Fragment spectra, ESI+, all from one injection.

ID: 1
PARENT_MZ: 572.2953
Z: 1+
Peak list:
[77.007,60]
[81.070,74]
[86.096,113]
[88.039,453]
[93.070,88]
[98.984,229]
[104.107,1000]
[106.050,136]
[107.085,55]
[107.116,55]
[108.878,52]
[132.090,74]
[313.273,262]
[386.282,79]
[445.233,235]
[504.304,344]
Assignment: Tentatively the lipid LPS 22:5 (C28H46NO9P, [M+H]+). A better scan would help confirm this. RT = 356 s

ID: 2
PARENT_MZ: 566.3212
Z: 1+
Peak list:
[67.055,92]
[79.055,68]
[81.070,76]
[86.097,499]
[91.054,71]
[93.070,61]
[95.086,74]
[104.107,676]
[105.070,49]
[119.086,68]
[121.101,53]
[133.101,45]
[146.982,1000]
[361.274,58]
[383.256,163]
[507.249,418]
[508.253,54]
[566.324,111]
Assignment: Neutral losses: C3H9N to 507.249. Main product ions: 507.249 C25H41NaO7P+, 146.982 C2H5NaO4P+, 104.107 C5H14NO+, 86.097 C5H12N+. C28H50NNaO7P+; most likely C28H50NO7P as [M+Na]+. No structure assigned. Likely class: Glycerophospholipids. RT = 357 s

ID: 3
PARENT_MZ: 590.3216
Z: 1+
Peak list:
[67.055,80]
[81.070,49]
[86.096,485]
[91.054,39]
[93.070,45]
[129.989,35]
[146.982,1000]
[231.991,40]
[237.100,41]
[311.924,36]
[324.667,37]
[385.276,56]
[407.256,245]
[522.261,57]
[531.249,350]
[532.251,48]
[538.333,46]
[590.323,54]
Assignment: Neutral losses: C3H9N to 531.249. Peaks explained: 531.249 C27H41NaO7P+, 146.982 C2H5NaO4P+, 86.096 C5H12N+, 67.055 C5H7+. Tentatively the lipid LPC 22:6 (C30H50NO7P, [M+Na]+). RT = 358 s

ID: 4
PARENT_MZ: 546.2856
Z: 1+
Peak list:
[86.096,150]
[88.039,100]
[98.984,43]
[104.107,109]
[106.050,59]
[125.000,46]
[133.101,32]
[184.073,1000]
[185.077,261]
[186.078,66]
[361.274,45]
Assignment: Tentatively the lipid LPS 20:4 (C26H44NO9P, [M+H]+). RT = 358 s

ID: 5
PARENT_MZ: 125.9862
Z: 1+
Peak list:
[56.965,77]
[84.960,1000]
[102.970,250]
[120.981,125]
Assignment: Reads as calcium adduct ion (CaC3H4NO2+). RT = 359 s

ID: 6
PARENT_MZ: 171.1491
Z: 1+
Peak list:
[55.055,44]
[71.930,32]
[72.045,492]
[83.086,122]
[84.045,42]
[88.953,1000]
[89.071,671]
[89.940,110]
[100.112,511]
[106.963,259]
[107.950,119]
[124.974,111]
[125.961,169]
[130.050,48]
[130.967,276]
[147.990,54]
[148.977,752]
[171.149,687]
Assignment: Peaks explained: 100.112 C6H14N+, 89.071 C3H9N2O+. C9H19N2O+; most likely C9H18N2O as [M+H]+. No structure assigned. Much of the strong signal is not assigned to this ion. RT = 359 s

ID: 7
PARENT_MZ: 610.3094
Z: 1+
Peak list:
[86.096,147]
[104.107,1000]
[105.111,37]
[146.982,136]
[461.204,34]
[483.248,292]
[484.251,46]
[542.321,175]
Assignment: By mass alone: 104.107 C5H14NO+, 86.096 C5H12N+. Possible markers: 104.107 (choline). RT = 360 s

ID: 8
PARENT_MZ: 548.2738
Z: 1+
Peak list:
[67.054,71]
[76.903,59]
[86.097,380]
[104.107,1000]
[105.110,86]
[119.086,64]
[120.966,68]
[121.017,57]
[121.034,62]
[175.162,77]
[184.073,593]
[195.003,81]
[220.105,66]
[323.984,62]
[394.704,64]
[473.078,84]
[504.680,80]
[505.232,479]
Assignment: Fragment formulas: 505.232 C25H39NaO7P+, 195.003 C3H9NaO6P+, 104.107 C5H14NO+, 86.097 C5H12N+. Tentatively the lipid LPE 22:6 (C27H44NO7P, [M+Na]+). RT = 360 s
